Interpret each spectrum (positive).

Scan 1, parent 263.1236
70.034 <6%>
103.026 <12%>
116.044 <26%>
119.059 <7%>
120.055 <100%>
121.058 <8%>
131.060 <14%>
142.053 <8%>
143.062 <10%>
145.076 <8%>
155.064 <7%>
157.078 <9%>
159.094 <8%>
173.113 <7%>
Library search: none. No formula scored well. Fragments with one fitting formula: 120.055 C6H6N3+. Retention 2.3 min.

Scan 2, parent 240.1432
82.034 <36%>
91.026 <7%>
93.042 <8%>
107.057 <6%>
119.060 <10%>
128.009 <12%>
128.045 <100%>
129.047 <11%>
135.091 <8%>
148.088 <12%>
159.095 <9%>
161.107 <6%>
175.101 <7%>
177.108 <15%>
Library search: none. No formula scored well. Fragments with one fitting formula: 135.091 C8H11N2+, 119.060 C7H7N2+. Retention 2.3 min.

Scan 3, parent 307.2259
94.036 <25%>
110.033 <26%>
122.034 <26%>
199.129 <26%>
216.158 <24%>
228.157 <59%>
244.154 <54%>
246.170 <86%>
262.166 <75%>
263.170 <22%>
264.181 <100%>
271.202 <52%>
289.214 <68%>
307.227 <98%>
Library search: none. No formula scored well. Mass differences fit H2O to 289.214, C2H7N to 262.166. Retention 2.5 min.

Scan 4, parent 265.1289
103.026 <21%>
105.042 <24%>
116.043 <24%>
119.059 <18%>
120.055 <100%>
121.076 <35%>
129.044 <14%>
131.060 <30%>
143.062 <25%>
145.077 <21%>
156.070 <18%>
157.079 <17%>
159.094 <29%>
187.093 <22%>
Best ion formula, uncertain: C12H17N4O3+. A better scan would help confirm this. Retention 2.5 min.

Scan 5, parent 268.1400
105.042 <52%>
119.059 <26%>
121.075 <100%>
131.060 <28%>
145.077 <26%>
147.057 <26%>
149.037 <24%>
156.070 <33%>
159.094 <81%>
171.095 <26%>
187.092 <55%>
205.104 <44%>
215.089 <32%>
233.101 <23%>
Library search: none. No formula scored well. Fragments with one fitting formula: 121.075 C7H9N2+. Retention 2.5 min.

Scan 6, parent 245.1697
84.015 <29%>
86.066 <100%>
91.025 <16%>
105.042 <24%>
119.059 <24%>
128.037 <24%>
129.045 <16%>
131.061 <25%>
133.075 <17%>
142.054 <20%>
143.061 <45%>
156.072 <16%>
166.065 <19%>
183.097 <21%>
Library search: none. No formula scored well. Retention 2.5 min.

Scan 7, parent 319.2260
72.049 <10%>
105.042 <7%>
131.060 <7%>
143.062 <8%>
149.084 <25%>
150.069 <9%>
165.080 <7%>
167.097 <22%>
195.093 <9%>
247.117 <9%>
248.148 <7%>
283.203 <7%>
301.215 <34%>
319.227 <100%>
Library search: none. No formula scored well. Mass differences fit H2O to 301.215, 2 H2O to 283.203. Retention 2.5 min.

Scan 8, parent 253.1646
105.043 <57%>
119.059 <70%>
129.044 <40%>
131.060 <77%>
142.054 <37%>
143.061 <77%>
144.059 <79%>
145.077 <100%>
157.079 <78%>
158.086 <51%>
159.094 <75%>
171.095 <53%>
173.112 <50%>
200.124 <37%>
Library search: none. No formula scored well. Retention 2.6 min.

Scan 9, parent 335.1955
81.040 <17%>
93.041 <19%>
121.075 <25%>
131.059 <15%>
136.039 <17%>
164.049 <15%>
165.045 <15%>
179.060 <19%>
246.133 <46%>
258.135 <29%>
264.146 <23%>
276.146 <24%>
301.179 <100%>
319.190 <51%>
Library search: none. No formula scored well. Fragments with one fitting formula: 121.075 C7H9N2+. Retention 2.6 min.

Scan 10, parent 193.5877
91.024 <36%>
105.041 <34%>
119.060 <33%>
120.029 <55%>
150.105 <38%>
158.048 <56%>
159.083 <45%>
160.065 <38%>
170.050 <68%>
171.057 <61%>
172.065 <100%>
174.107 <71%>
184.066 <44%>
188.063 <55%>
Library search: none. No formula scored well. Retention 2.6 min.

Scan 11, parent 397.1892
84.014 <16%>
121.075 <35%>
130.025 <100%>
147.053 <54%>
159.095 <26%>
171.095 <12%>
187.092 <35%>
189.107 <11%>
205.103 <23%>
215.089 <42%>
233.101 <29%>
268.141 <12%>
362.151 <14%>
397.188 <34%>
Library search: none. No formula scored well. Mass differences fit H2O + NH3 to 362.151. Fragments with one fitting formula: 121.075 C7H9N2+. Retention 2.6 min.

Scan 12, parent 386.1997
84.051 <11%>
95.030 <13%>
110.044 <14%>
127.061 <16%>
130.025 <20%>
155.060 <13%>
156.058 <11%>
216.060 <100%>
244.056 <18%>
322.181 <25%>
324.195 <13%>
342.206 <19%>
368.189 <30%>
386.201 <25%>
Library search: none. No formula scored well. Mass differences fit H2O to 368.189. Retention 2.7 min.

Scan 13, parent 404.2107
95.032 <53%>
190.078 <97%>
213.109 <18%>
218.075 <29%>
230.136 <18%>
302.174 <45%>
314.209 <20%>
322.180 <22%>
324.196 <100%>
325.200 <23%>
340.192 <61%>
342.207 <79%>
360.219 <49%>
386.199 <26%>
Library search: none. No formula scored well. Mass differences fit H2O to 386.199, CO2 to 360.219. Retention 2.7 min.

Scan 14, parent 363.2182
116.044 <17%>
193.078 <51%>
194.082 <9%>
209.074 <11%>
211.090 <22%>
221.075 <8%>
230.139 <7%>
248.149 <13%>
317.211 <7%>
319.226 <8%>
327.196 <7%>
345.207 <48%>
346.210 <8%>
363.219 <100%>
Best ion formula, uncertain: C21H31O5+. Retention 2.7 min.

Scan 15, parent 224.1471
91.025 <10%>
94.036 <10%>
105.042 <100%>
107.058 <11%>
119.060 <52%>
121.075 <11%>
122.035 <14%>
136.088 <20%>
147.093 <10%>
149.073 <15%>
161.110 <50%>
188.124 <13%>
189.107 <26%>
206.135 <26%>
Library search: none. No formula scored well. Mass differences fit H2O to 206.135. Retention 2.7 min.

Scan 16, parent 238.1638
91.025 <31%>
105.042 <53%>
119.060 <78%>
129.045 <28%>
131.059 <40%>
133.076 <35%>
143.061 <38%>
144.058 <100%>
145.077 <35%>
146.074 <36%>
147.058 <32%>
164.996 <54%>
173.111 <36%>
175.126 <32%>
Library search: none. No formula scored well. Fragments with one fitting formula: 119.060 C7H7N2+. Retention 2.7 min.

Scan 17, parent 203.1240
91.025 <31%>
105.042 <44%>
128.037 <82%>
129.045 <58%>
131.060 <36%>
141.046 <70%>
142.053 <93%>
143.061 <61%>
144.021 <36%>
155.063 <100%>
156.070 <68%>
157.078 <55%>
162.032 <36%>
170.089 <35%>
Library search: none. No formula scored well. Retention 2.7 min.

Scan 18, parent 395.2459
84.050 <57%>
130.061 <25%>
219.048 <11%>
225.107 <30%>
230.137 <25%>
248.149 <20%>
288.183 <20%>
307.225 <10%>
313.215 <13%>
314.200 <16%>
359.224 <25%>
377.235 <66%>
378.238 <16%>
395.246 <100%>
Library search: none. No formula scored well. Mass differences fit H2O to 377.235, 2 H2O to 359.224. Retention 2.7 min.

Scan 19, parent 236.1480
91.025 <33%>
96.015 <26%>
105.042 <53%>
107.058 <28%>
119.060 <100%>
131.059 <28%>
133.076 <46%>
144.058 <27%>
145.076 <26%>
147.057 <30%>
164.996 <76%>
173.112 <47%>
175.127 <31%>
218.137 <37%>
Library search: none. No formula scored well. Mass differences fit H2O to 218.137. Fragments with one fitting formula: 119.060 C7H7N2+. Retention 2.7 min.

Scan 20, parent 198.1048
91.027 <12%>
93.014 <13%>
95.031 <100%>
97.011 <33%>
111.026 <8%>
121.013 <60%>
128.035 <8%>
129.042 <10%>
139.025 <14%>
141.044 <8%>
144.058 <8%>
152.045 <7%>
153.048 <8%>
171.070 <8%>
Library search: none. No formula scored well. Retention 2.8 min.

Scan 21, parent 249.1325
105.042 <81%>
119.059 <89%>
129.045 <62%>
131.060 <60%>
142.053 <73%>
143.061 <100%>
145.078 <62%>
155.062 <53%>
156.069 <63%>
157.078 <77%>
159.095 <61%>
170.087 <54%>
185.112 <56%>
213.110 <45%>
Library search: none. No formula scored well. Retention 2.8 min.

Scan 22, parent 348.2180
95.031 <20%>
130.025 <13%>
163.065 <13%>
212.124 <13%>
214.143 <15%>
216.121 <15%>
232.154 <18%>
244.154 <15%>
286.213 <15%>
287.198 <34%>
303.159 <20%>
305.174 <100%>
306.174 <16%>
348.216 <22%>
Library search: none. No formula scored well. Mass differences fit C2H7N to 303.159. Retention 2.8 min.

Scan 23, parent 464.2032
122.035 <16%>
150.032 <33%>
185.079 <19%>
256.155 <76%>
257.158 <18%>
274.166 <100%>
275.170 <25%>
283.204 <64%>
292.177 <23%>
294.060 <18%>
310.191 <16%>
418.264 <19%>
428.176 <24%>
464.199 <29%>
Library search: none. No formula scored well. Fragments with one fitting formula: 122.035 C5H4N3O+. Retention 2.8 min.

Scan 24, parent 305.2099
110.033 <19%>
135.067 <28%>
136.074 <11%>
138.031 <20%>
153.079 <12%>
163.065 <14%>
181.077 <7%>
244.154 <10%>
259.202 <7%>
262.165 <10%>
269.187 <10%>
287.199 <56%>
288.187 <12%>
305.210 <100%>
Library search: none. No formula scored well. Mass differences fit H2O to 287.199, 2 H2O to 269.187. Retention 2.8 min.

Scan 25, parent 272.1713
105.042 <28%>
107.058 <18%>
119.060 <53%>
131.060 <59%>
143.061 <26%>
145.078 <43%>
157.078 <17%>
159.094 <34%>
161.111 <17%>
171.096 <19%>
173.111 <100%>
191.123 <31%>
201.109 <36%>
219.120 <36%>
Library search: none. No formula scored well. Fragments with one fitting formula: 119.060 C7H7N2+. Retention 2.9 min.

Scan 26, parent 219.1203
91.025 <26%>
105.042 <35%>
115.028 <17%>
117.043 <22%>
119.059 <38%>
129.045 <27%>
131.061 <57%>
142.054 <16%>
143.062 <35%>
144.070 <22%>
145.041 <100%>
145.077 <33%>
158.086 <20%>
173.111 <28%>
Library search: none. No formula scored well. Retention 2.9 min.

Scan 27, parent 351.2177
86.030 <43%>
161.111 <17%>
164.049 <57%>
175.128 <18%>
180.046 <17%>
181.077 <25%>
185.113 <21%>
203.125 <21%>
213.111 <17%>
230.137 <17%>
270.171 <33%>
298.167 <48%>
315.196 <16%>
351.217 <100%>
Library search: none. No formula scored well. Mass differences fit 2 H2O to 315.196. Retention 2.9 min.

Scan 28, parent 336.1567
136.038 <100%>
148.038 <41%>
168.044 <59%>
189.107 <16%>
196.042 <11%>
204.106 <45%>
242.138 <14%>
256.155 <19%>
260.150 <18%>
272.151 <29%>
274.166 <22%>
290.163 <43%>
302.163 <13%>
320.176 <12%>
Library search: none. No formula scored well. Retention 2.9 min.

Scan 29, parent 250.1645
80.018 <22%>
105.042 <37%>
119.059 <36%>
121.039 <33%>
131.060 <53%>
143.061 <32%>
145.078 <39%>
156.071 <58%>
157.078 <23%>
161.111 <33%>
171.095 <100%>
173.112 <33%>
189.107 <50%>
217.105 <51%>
Best ion formula, uncertain: C11H24NO5+. A better scan would help confirm this. Some main peaks are unassigned, so the spectrum may be mixed. Retention 3.0 min.

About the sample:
Study organism: Several mushrooms species
MS platform: impact HD
This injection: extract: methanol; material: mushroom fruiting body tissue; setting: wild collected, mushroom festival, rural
Data set: Mount Pisgah Mushrooms 2019 Samples
